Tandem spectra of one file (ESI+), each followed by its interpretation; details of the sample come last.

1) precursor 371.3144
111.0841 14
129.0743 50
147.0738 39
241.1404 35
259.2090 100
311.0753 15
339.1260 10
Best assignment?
Best ion formula, uncertain: C22H43O4+. A better scan would help confirm this. Some main peaks are unassigned, so the spectrum may be mixed. Retention time: 11.7 min.

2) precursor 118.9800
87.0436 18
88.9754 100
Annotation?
Likely inorganic or metal-containing ion. A better scan would help confirm this. Retention time: 11.7 min.

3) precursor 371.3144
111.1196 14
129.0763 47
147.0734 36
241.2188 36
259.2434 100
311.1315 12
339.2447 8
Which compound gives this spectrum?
Best ion formula, uncertain: C22H43O4+. A better scan would help confirm this. Some main peaks are unassigned, so the spectrum may be mixed. Retention time: 11.7 min.

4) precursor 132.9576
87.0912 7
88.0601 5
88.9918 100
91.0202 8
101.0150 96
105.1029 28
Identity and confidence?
Likely inorganic or metal-containing ion. A better scan would help confirm this. Retention time: 11.6 min.

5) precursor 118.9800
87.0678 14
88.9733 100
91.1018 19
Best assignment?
Likely inorganic or metal-containing ion. Retention time: 11.6 min.

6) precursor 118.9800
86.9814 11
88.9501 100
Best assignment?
Likely inorganic or metal-containing ion. Retention time: 11.6 min.

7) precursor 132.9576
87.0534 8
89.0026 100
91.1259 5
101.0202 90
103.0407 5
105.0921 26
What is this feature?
Likely inorganic or metal-containing ion. A better scan would help confirm this. Retention time: 11.6 min.

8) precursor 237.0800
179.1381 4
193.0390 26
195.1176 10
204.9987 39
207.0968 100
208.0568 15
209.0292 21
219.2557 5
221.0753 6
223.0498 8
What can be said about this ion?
Likely siloxane background ion. A better scan would help confirm this. Retention time: 11.6 min.

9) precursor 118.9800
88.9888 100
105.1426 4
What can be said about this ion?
Likely inorganic or metal-containing ion. A better scan would help confirm this. Retention time: 11.6 min.

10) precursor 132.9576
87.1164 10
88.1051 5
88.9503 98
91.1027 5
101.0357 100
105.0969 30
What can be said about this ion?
Likely inorganic or metal-containing ion. A better scan would help confirm this. Retention time: 11.6 min.

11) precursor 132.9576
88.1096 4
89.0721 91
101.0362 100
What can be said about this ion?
Likely inorganic or metal-containing ion. A better scan would help confirm this. Retention time: 11.7 min.

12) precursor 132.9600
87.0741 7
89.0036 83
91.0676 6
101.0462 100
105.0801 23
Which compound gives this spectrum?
Likely inorganic or metal-containing ion. A better scan would help confirm this. Retention time: 11.6 min.

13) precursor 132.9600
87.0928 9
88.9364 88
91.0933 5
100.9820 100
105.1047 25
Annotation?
Likely inorganic or metal-containing ion. Retention time: 11.6 min.

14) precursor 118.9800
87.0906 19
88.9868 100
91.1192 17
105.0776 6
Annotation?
Likely inorganic or metal-containing ion. A better scan would help confirm this. Retention time: 11.6 min.

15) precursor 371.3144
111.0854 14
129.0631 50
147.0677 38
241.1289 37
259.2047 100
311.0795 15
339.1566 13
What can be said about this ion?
Best ion formula, uncertain: C22H43O4+. A better scan would help confirm this. Some main peaks are unassigned, so the spectrum may be mixed. Retention time: 11.7 min.

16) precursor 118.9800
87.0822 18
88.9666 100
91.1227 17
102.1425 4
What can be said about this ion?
Likely inorganic or metal-containing ion. A better scan would help confirm this. Retention time: 11.7 min.

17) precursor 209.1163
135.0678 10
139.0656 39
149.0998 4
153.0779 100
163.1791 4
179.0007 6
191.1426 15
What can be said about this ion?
The ion is C12H17O3+. A better scan would help confirm this. Some main peaks are unassigned, so the spectrum may be mixed. Retention time: 11.7 min.

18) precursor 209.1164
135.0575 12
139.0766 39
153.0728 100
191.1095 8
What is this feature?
The ion is C12H17O3+. A better scan would help confirm this. Some main peaks are unassigned, so the spectrum may be mixed. Retention time: 11.6 min.

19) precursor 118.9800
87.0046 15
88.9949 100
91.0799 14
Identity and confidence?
Likely inorganic or metal-containing ion. A better scan would help confirm this. Retention time: 11.7 min.

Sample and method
Species: Homo sapiens
Mass spectrometer: LTQ Orbitrap Velos (Thermo Scientific)
Study design: Untargeted metabolomics of maternal plasma to study metabolic changes across the three trimesters of pregnancy. Runs are individual plasma samples and pooled QC injections acquired in two batches in positive mode.
Material: maternal plasma
Project: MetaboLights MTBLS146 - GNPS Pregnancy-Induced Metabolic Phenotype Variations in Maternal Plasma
